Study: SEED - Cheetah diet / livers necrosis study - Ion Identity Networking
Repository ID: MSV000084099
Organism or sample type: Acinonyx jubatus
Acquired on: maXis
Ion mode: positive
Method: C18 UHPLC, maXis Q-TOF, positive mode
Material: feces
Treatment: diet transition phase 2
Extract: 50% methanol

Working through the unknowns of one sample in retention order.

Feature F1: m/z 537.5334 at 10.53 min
strong (>30%): 282.279 [C18H36NO+]
medium (5-30%): 281.296 [C18H37N2+] 283.283 284.296 [C18H38NO+] 299.306 [C18H39N2O+] 318.794 336.804 363.790 381.805 408.786 426.794 453.779
weak (<5%): 266.999 300.301 319.801 363.182 371.172 489.805
[M+H]+ of C34H68N2O2; a weak lead is N-[2-(hexadecanoylamino)ethyl]hexadecanamide, CCCCCCCCCCCCCCCC(=O)NCCNC(=O)CCCCCCCCCCCCCCC or something close to it. Likely class: Fatty Acyls.
Structure candidates for C34H68N2O2 [M+H]+, most likely first: N-[2-(hexadecanoylamino)ethyl]hexadecanamide, CCCCCCCCCCCCCCCC(=O)NCCNC(=O)CCCCCCCCCCCCCCC (0.64); not listed (0.36)

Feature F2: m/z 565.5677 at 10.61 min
strong (>30%): 282.280 [C18H36NO+] 310.310 [C20H40NO+]
medium (5-30%): 281.297 [C18H37N2+] 283.284 299.306 [C18H39N2O+] 309.325 311.318 327.335 563.385 565.571 [C36H73N2O2+ precursor]
weak (<5%): 300.307 312.311 328.337 562.352
Likely N-[2-(hexadecanoylamino)ethyl]octadecanamide, CCCCCCCCCCCCCCCCCC(=O)NCCNC(=O)CCCCCCCCCCCCCCC or a close isomer (C36H72N2O2, [M+H]+). Likely class: Fatty Acyls.
Structure candidates for C36H72N2O2 [M+H]+, most likely first: N-[2-(hexadecanoylamino)ethyl]octadecanamide, CCCCCCCCCCCCCCCCCC(=O)NCCNC(=O)CCCCCCCCCCCCCCC (0.73); not listed (0.27)

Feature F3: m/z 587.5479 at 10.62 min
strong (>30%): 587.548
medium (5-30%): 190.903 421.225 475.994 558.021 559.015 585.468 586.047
Composition C36H72N2NaO2+; not identified further. This ion alone may not settle the call.

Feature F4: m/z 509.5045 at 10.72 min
strong (>30%): 254.249 [C16H32NO+] 282.281 [C18H36NO+]
medium (5-30%): 226.217 [C14H28NO+] 227.221 253.265 [C16H33N2+] 255.252 271.274 [C16H35N2O+] 272.280 281.298 283.284 299.307 [C18H39N2O+] 310.311 [C20H40NO+ (C12H25NO lost)]
weak (<5%): 284.285 300.307 311.317 327.338 507.330 509.500
[M+H]+ of C32H64N2O2; a weak lead is N-[2-(tetradecanoylamino)ethyl]hexadecanamide, CCCCCCCCCCCCCCCC(=O)NCCNC(=O)CCCCCCCCCCCCC or something close to it. Likely class: Fatty Acyls.
Structure candidates for C32H64N2O2 [M+H]+, most likely first: N-[2-(tetradecanoylamino)ethyl]hexadecanamide, CCCCCCCCCCCCCCCC(=O)NCCNC(=O)CCCCCCCCCCCCC (0.50); not listed (0.50)

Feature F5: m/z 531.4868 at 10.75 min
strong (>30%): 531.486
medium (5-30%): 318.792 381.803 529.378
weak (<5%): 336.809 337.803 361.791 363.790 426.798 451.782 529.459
Composition C32H64N2NaO2+; not identified further. This ion alone may not settle the call.

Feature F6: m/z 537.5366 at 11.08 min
strong (>30%): 282.280 [C18H36NO+]
medium (5-30%): 190.902 256.264 [C16H34NO+] 281.298 283.281 299.306 [C18H39N2O+] 318.793 336.803 355.068 363.792 379.790 381.803 408.791 426.809 453.784 471.801 489.799
weak (<5%): 137.134 [C10H17+]
[M+H]+ of C34H68N2O2; a weak lead is N-[2-(hexadecanoylamino)ethyl]hexadecanamide, CCCCCCCCCCCCCCCC(=O)NCCNC(=O)CCCCCCCCCCCCCCC or something close to it. Likely class: Fatty Acyls.
Structure candidates for C34H68N2O2 [M+H]+, most likely first: N-[2-(hexadecanoylamino)ethyl]hexadecanamide, CCCCCCCCCCCCCCCC(=O)NCCNC(=O)CCCCCCCCCCCCCCC (0.63); not listed (0.37)

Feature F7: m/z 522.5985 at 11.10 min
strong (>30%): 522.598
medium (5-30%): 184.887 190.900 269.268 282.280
Composition C36H76N+; not identified further. A better scan would help confirm this.

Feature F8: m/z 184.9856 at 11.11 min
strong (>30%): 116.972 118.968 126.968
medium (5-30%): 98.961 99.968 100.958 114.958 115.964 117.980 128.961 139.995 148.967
Reads as inorganic or metal-containing ion.

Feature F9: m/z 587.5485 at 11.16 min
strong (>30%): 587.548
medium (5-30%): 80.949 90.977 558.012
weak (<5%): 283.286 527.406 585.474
Reads as inorganic or metal-containing ion. A better scan would help confirm this.

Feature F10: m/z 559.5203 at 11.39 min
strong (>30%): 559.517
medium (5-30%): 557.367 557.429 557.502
Reads as inorganic or metal-containing ion. A better scan would help confirm this.

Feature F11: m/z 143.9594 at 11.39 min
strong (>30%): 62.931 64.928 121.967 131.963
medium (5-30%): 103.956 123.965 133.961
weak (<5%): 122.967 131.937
Reads as inorganic or metal-containing ion.

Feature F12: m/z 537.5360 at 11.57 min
strong (>30%): 282.280 [C18H36NO+]
medium (5-30%): 281.297 [C18H37N2+] 283.283 299.307 [C18H39N2O+]
weak (<5%): 300.309
[M+H]+ of C34H68N2O2; a weak lead is N-[2-(hexadecanoylamino)ethyl]hexadecanamide, CCCCCCCCCCCCCCCC(=O)NCCNC(=O)CCCCCCCCCCCCCCC or something close to it. Likely class: Fatty Acyls.
Structure candidates for C34H68N2O2 [M+H]+, most likely first: N-[2-(hexadecanoylamino)ethyl]hexadecanamide, CCCCCCCCCCCCCCCC(=O)NCCNC(=O)CCCCCCCCCCCCCCC (0.68); not listed (0.32)

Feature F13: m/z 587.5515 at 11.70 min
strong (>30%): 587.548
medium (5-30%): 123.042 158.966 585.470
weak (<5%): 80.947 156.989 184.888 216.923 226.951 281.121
Reads as inorganic or metal-containing ion. A better scan would help confirm this.

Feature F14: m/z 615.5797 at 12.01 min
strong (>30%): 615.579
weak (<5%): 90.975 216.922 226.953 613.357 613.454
Composition C38H76N2NaO2+; not identified further. This ion alone may not settle the call.

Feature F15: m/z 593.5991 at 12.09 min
strong (>30%): 310.312 [C20H40NO+]
medium (5-30%): 309.327 [C20H41N2+] 311.316 327.336 328.340 593.599 [C38H77N2O2+ precursor]
Ion formula probably C38H77N2O2+. This spectrum alone may not be enough to confirm it.
Structure candidates for C38H76N2O2 [M+H]+, most likely first: CCCCCCCCCCCCCCCCCC(=O)NCCNC(=O)CCCCCCCCCCCCCCCCC (0.45); N-(2-aminoethyl)-N-octadecanoyloctadecanamide, CCCCCCCCCCCCCCCCCC(=O)N(CCN)C(=O)CCCCCCCCCCCCCCCCC (0.03); not listed (0.52)

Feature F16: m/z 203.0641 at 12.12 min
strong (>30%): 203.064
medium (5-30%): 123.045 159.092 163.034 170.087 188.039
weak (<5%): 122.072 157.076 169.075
Composition C11H11N2S+; not identified further. A better scan would help confirm this.

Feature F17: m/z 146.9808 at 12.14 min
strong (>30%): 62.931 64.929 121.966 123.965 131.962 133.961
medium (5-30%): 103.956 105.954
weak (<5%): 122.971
Reads as inorganic or metal-containing ion.

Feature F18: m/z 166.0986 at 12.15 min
strong (>30%): 124.087 [C6H10N3+ (C2H2O lost)]
medium (5-30%): 83.061 [C4H7N2+ (C4H5NO lost)] 107.059 109.077 [C6H9N2+ (C2H3NO lost)] 121.089 122.083 123.077 123.094 125.074 131.059 148.088 [C8H10N3+ (H2O lost)] 149.090 164.118 164.146
C8H12N3O+; most likely C8H11N3O as [M+H]+. No structure assigned. A better scan would help confirm this.

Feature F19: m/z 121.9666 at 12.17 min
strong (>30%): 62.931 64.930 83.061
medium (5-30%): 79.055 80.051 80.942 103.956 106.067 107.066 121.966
Reads as inorganic or metal-containing ion.

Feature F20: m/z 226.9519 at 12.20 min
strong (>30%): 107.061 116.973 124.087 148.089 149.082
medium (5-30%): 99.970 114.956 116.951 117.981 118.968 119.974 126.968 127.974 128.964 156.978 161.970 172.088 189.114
Reads as inorganic or metal-containing ion. A better scan would help confirm this.

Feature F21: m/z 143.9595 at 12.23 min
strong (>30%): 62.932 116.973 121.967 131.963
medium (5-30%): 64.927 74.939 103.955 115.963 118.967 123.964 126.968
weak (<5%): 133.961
Reads as inorganic or metal-containing ion.

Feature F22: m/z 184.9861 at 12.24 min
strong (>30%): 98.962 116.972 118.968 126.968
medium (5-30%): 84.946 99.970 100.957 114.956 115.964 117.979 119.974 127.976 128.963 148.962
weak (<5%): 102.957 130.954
Reads as inorganic or metal-containing ion.

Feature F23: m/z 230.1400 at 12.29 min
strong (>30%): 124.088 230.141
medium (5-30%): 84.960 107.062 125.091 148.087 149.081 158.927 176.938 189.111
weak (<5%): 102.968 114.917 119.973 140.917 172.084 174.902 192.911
Ion formula probably C12H16N5+. A better scan would help confirm this.

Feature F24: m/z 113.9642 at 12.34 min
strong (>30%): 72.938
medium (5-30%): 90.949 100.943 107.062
Probably not a sample metabolite as such: iron adduct ion, FeC2H4NO+.

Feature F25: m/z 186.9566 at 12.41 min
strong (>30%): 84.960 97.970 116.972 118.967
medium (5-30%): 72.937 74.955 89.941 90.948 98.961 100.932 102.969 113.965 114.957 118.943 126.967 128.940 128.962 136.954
Reads as inorganic or metal-containing ion.

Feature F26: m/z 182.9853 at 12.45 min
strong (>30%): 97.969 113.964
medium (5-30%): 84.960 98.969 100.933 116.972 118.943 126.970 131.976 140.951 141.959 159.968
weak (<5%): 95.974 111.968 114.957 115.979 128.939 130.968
Reads as inorganic or metal-containing ion.
